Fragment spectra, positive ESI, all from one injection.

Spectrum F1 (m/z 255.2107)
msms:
- [165.9765, 6]
- [166.9882, 8]
- [173.1320, 48, "C13H17+ (loss of C6H10)"]
- [174.1352, 14]
- [185.1329, 100, "C14H17+ (loss of C5H10)"]
- [186.1357, 16]
- [199.1499, 5]
- [199.9662, 23]
- [200.1531, 6]
What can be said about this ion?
Tentative composition C19H27+. Possibly formed in the source. (p = 0.86). Retention time: 7.2 min.

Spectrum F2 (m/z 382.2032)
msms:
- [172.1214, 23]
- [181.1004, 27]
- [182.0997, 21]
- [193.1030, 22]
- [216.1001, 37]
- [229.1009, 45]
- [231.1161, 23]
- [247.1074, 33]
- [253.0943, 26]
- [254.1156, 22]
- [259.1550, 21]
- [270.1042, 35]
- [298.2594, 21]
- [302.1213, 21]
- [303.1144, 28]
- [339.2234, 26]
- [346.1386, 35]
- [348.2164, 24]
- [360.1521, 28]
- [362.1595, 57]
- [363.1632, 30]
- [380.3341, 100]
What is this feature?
Tentative composition C20H32NO4S+. A better scan would help confirm this. Some main peaks are unassigned, so the spectrum may be mixed. Retention time: 7.1 min.

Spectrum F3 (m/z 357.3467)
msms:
- [237.0338, 5]
- [258.2310, 5]
- [279.0340, 5]
- [296.2942, 100, "C19H38NO+ (loss of C2H7NO)"]
- [297.2987, 17]
Which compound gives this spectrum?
Tentatively 3-(hexadecanoylamino)-N,N-dimethylpropan-1-amine oxide, CCCCCCCCCCCCCCCC(=O)NCCC[N+](C)(C)[O-] or a related isomer (C21H44N2O2, [M+H]+). A better scan would help confirm this. (p = 0.57). Retention time: 6.7 min.
Ranked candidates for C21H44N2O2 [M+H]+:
3-(hexadecanoylamino)-N,N-dimethylpropan-1-amine oxide, CCCCCCCCCCCCCCCC(=O)NCCC[N+](C)(C)[O-] (0.57)
other (0.43)

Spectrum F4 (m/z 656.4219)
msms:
- [199.1518, 16]
- [218.1521, 15]
- [256.1314, 57]
- [260.2029, 14]
- [266.2088, 100, "C14H26N4O+•"]
- [274.1424, 19]
- [284.2167, 28]
- [285.2267, 14]
- [325.2455, 37, "C13H33N4O5+"]
- [335.2330, 43, "C19H31N2O3+"]
- [353.2468, 24, "C24H33O2+"]
- [356.1280, 14, "C23H18NO3+"]
- [365.1345, 79]
- [370.2741, 14, "C24H36NO2+"]
- [376.2507, 18]
- [394.2705, 27, "C21H36N3O4+"]
- [404.2568, 31, "C24H36O5+•"]
- [405.2523, 18, "C23H35NO5+•"]
- [422.2585, 35, "C17H36N5O7+"]
- [440.2685, 24]
- [440.3012, 17, "C24H42NO6+"]
- [513.8157, 18]
Which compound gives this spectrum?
Tentative composition C32H58N5O9+. (p = 0.57). Retention time: 6.8 min.
Ranked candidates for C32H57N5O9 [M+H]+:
Stephensiolide G, CCCCCCCCCCCC(=O)NC1C(=O)NC(CO)C(=O)NC(CO)C(=O)NC(C(C)C)C(=O)NC(C(C)C)C(=O)OC1C (0.19)
other (0.81)

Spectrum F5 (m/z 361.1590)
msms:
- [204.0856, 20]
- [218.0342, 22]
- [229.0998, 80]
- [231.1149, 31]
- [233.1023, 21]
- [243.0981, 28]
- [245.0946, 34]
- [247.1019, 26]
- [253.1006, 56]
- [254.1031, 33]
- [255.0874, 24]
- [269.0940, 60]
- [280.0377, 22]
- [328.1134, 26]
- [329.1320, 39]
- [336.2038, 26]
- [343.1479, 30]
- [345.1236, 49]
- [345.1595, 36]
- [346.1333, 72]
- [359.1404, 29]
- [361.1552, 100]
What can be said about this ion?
Losses from the precursor: H2O to 343.1479, CH4O to 329.1320. Retention time: 7.1 min.

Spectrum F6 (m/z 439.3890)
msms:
- [178.1218, 8, "C11H16NO+"]
- [186.0125, 8]
- [191.1105, 25]
- [204.0926, 11]
- [205.1929, 8]
- [220.1126, 11]
- [228.0757, 12]
- [228.2091, 9]
- [237.0879, 10]
- [265.2524, 40, "C18H33O+"]
- [277.0883, 8]
- [281.2513, 8]
- [283.2724, 9]
- [299.0757, 10]
- [318.2411, 12]
- [334.3154, 10]
- [336.3214, 9]
- [353.1222, 8]
- [355.1949, 8]
- [380.3171, 100, "C23H42NO3+ (loss of C3H9N)"]
- [381.3180, 29]
- [439.3890, 60, "C26H51N2O3+ precursor"]
Identity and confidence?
Tentative composition C26H51N2O3+. (p = 0.54). Retention time: 7.1 min.

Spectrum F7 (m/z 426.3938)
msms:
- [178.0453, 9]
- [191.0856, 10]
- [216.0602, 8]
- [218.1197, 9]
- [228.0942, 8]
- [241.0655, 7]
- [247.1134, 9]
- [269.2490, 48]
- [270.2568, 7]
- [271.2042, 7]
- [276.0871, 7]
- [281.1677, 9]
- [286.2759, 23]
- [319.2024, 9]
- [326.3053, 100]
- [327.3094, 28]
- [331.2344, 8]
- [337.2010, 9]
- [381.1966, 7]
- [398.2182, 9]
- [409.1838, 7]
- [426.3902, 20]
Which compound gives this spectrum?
Tentative composition C26H52NO3+. Retention time: 7.0 min.

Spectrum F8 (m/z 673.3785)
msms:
- [173.0828, 48]
- [199.1032, 9]
- [211.1319, 58, "C12H19O3+"]
- [217.1058, 62, "C10H17O5+"]
- [221.0800, 9, "C12H13O4+"]
- [229.1424, 26, "C12H21O4+"]
- [255.1593, 84, "C14H23O4+"]
- [256.1629, 11]
- [257.1565, 8]
- [266.2053, 13]
- [273.1745, 12]
- [339.2067, 12]
- [345.1521, 25]
- [348.2876, 10]
- [401.2157, 100, "C20H33O8+"]
- [402.2215, 17]
- [445.2450, 38, "C22H37O9+"]
- [446.2456, 21]
- [483.2953, 14, "C26H43O8+"]
- [599.2576, 18]
- [671.3647, 8]
- [673.3801, 28, "C34H57O13+ precursor"]
What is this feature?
Tentative composition C34H57O13+. Another ion of the same compound would help confirm this. (p = 0.69). Retention time: 7.1 min.

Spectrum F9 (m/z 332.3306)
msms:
- [240.2685, 100, "C16H34N+ (loss of C7H8)"]
- [241.2701, 21]
- [332.3312, 58, "C23H42N+ precursor"]
Annotation?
Tentatively Benzyl-dimethyl-tetradecylammonium, CCCCCCCCCCCCCC[N+](C)(C)Cc1ccccc1 or a related isomer (C23H42N, [M]+). Class: Benzene and substituted derivatives. A better scan would help confirm this. (p = 0.62). Retention time: 7.2 min.
Ranked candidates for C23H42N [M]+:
Benzyl-dimethyl-tetradecylammonium, CCCCCCCCCCCCCC[N+](C)(C)Cc1ccccc1 (0.44)
other (0.56)

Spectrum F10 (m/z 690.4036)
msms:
- [178.0797, 2]
- [233.1189, 2, "C17H15N+•"]
- [264.1980, 2]
- [286.0549, 2]
- [353.6888, 2]
- [371.1648, 2, "C25H23O3+"]
- [372.1747, 2]
- [373.2312, 2]
- [478.2514, 3]
- [479.2578, 2]
- [515.2940, 1]
- [531.3239, 2, "C24H48N2NaO9+"]
- [534.3103, 2]
- [559.3152, 3]
- [577.3204, 17]
- [578.3141, 2, "C26H45N5NaO8+"]
- [628.3710, 3]
- [646.3722, 6]
- [672.3824, 2]
- [673.3992, 2, "C33H56N5NaO8+•"]
- [687.3116, 1]
- [690.4038, 100, "C33H57N5NaO9+ precursor"]
What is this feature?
Likely formula C33H57N5O9 ([M+Na]+, ion C33H57N5NaO9+). Class: Peptidomimetics. A better scan would help confirm this. (p = 0.89). Retention time: 6.7 min.
Ranked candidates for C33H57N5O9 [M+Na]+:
Stephensiolide F, CCCCCCC=CCCCC(=O)NC1C(=O)NC(CO)C(=O)NC(CO)C(=O)NC(C(C)C)C(=O)NC(C(C)CC)C(=O)OC1C (0.24)
other (0.76)

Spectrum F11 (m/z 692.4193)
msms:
- [219.1293, 1]
- [244.0840, 1]
- [257.1342, 1, "C8H21N2O7+"]
- [301.1385, 2, "C13H21N2O6+"]
- [321.2418, 1, "C20H33O3+"]
- [409.2068, 1]
- [413.2148, 1]
- [415.1574, 1]
- [417.1490, 1]
- [427.2216, 2, "C22H32N2NaO5+"]
- [440.2800, 1]
- [480.2694, 2]
- [561.3287, 1]
- [579.3342, 16, "C27H48N4NaO8+"]
- [580.3334, 4]
- [581.3439, 1, "C30H49N2O9+"]
- [581.3669, 1]
- [630.3766, 1]
- [631.3926, 1]
- [648.3860, 1]
- [674.3990, 2]
- [692.4199, 100, "C33H59N5NaO9+ precursor"]
Identity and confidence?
Likely formula C33H59N5O9 ([M+Na]+, ion C33H59N5NaO9+). (p = 0.79). Retention time: 7.0 min.
Ranked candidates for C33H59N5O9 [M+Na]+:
Stephensiolide I, CCCCCCCCCCCC(=O)NC1C(=O)NC(CO)C(=O)NC(CO)C(=O)NC(C(C)C)C(=O)NC(C(C)CC)C(=O)OC1C (0.21)
other (0.79)

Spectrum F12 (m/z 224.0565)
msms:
- [167.9936, 100, "C7H6NS2+ (loss of C4H8)"]
- [168.0222, 13]
- [168.9987, 15]
- [180.0889, 9]
- [204.0806, 7]
- [209.0092, 9]
- [209.0997, 5]
- [219.1091, 7]
Annotation?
Likely formula C11H13NS2 ([M+H]+, ion C11H14NS2+). Class: Benzothiazoles. A better scan would help confirm this. (p = 0.89). Retention time: 7.1 min.
Ranked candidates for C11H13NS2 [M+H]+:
2-tert-butylsulfanyl-1,3-benzothiazole, CC(C)(C)Sc1nc2ccccc2s1 (0.17)
Butylcaptax, CCCCSc1nc2ccccc2s1 (0.05)
2-butan-2-ylsulfanyl-1,3-benzothiazole, CCC(C)Sc1nc2ccccc2s1 (0.03)
other (0.75)

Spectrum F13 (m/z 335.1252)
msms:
- [193.1269, 10]
- [223.1112, 100, "C16H15O+"]
- [223.1489, 13, "C17H19+"]
- [224.1181, 11]
- [227.0637, 14]
- [228.0882, 10]
- [229.1024, 9]
- [230.1093, 20, "C18H14+•"]
- [231.0813, 17, "C17H11O+"]
- [242.1067, 9]
- [244.0806, 9]
- [256.2731, 9]
- [261.1335, 9]
- [262.2327, 12]
- [267.1167, 10]
- [278.1262, 13, "C17H19NaO2+•"]
- [319.1144, 16]
- [320.1419, 10]
- [322.1262, 10]
- [333.2204, 13]
- [333.2560, 10]
- [333.3139, 12]
Which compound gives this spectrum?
Tentative composition C19H20NaO4+. (p = 0.54). Retention time: 7.0 min.

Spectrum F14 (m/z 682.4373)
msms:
- [183.0796, 25, "C13H11O+"]
- [200.1666, 24]
- [237.2025, 24]
- [245.1855, 31, "C12H25N2O3+"]
- [264.1985, 57]
- [270.1454, 26, "C12H20N3O4+"]
- [282.2020, 59, "C11H28N3O5+"]
- [301.0778, 21, "C10H13N4O7+"]
- [323.2318, 63, "C18H31N2O3+"]
- [333.1534, 28, "C15H25O8+"]
- [333.2187, 28, "C22H27N3+•"]
- [351.2386, 26]
- [353.2108, 100, "C23H29O3+"]
- [354.2133, 28]
- [370.0974, 27]
- [385.1814, 56]
- [402.2358, 38]
- [405.1808, 25]
- [420.2471, 81, "C22H34N3O5+"]
- [437.1082, 22]
- [438.2583, 56, "C22H36N3O6+"]
- [456.2729, 22, "C24H40O8+•"]
Annotation?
Likely formula C34H59N5O9 ([M+H]+, ion C34H60N5O9+). Class: Peptidomimetics. A better scan would help confirm this. (p = 0.88). Retention time: 7.0 min.

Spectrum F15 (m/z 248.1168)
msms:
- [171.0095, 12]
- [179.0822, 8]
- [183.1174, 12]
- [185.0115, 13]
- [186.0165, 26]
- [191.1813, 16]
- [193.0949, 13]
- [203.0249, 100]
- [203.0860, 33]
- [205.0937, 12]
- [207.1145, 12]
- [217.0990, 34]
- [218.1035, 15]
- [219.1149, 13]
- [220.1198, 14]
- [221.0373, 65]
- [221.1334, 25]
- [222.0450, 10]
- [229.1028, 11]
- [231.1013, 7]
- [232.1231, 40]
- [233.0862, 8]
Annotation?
Tentative composition C10H19ClN3O2+. A better scan would help confirm this. Some main peaks are unassigned, so the spectrum may be mixed. Retention time: 6.8 min.

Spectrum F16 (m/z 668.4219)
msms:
- [187.1093, 9]
- [231.1701, 23, "C11H23N2O3+"]
- [236.2032, 26]
- [256.1294, 38, "C11H18N3O4+"]
- [264.1962, 85, "C16H26NO2+"]
- [265.1965, 25]
- [282.2074, 41, "C16H28NO3+"]
- [323.2325, 35, "C18H31N2O3+"]
- [324.2323, 9, "C22H30NO+"]
- [327.2871, 32]
- [328.2942, 10, "C18H38N3O2+"]
- [333.2170, 40, "C19H29N2O3+"]
- [351.2279, 23, "C19H31N2O4+"]
- [395.2907, 10, "C22H39N2O4+"]
- [402.2372, 42, "C22H32N3O4+"]
- [403.2362, 13, "C23H33NO5+•"]
- [420.2496, 100, "C22H34N3O5+"]
- [421.2519, 16]
- [438.2570, 51]
- [455.2849, 14, "C22H39N4O6+"]
- [491.3173, 14]
- [509.3347, 9]
Identity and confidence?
Tentatively Stephensiolide F, CCCCCCC=CCCCC(=O)NC1C(=O)NC(CO)C(=O)NC(CO)C(=O)NC(C(C)C)C(=O)NC(C(C)CC)C(=O)OC1C or a related isomer (C33H57N5O9, [M+H]+). Class: Peptidomimetics. (p = 0.51). Retention time: 6.7 min.
Ranked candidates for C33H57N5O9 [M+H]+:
Stephensiolide F, CCCCCCC=CCCCC(=O)NC1C(=O)NC(CO)C(=O)NC(CO)C(=O)NC(C(C)C)C(=O)NC(C(C)CC)C(=O)OC1C (0.27)
other (0.73)

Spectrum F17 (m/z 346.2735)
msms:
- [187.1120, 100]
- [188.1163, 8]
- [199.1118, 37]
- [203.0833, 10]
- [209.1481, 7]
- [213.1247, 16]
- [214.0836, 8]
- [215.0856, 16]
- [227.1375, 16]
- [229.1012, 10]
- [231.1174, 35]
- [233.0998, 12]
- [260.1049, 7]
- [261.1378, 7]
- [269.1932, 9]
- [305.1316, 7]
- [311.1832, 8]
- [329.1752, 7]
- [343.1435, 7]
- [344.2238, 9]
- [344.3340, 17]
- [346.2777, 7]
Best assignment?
Composition C22H36NO2+; not identified further. Some main peaks are unassigned, so the spectrum may be mixed. Retention time: 7.3 min.

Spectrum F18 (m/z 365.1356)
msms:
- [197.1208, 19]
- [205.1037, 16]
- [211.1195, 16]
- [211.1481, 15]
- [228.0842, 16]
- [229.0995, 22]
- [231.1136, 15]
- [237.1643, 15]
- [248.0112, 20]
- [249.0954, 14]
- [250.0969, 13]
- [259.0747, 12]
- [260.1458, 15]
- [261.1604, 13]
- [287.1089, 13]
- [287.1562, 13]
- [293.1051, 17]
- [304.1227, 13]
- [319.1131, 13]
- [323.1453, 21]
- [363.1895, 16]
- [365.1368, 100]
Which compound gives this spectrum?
Tentative composition C20H22NaO5+. Retention time: 6.8 min.

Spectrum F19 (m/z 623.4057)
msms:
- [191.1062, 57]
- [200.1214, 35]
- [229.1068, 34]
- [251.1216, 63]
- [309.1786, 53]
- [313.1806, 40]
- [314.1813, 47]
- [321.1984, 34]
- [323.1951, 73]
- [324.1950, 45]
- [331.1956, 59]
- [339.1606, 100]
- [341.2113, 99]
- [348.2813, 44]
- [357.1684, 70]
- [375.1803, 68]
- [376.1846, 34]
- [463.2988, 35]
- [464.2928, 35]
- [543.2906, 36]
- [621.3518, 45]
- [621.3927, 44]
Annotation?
Composition C40H56NaO4+; not identified further. A better scan would help confirm this. Retention time: 7.3 min.

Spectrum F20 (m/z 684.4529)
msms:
- [173.1329, 24, "C13H17+"]
- [228.0993, 18]
- [266.2103, 88, "C16H28NO2+"]
- [270.1434, 72, "C12H20N3O4+"]
- [284.2268, 40]
- [301.1369, 19]
- [325.2474, 20, "C18H33N2O3+"]
- [335.2305, 61]
- [353.2447, 100, "C19H33N2O4+"]
- [354.2399, 17]
- [392.1914, 27, "C17H30NO9+"]
- [394.2691, 29, "C21H36N3O4+"]
- [404.2515, 92]
- [422.2637, 77, "C22H36N3O5+"]
- [440.2765, 50]
- [441.2732, 20, "C23H39NO7+•"]
- [482.1619, 26]
- [500.1545, 20]
- [535.3466, 24, "C28H47N4O6+"]
- [553.3570, 20, "C28H49N4O7+"]
- [633.3345, 20]
- [682.3751, 25]
Annotation?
Tentative composition C34H62N5O9+. (p = 0.57). Retention time: 7.3 min.
Ranked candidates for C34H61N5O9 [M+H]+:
Stephensiolide K, CCCCCCCCCCCC(=O)NC1C(=O)NC(CO)C(=O)NC(CO)C(=O)NC(C(C)CC)C(=O)NC(C(C)CC)C(=O)OC1C (0.37)
other (0.63)

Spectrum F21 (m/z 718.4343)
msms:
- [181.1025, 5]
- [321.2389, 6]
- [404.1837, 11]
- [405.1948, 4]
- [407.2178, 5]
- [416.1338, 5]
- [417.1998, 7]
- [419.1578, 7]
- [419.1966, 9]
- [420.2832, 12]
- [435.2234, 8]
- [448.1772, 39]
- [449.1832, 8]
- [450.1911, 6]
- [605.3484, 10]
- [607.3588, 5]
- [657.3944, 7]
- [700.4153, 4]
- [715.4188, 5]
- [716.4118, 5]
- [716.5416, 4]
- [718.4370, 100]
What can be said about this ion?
Tentative composition C37H60N5O9+. A better scan would help confirm this. Retention time: 7.3 min.

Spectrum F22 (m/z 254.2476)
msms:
- [172.1699, 100, "C10H22NO+ (loss of C6H10)"]
- [173.1714, 12]
- [185.1338, 10]
- [207.1076, 5]
- [254.2487, 50, "C16H32NO+ precursor"]
Identity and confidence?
Composition C16H32NO+; not identified further. A better scan would help confirm this. (p = 0.96). Retention time: 7.0 min.
Ranked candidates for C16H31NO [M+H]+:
N-cyclohexyldecanamide, CCCCCCCCCC(=O)NC1CCCCC1 (0.18)
other (0.82)

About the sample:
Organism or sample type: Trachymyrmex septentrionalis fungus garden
Mass spectrometer: maXis
Sample metadata: method: C18 reversed phase, ESI, maXis Q-TOF; extract: dichloromethane/methanol; material: fungus garden
Title: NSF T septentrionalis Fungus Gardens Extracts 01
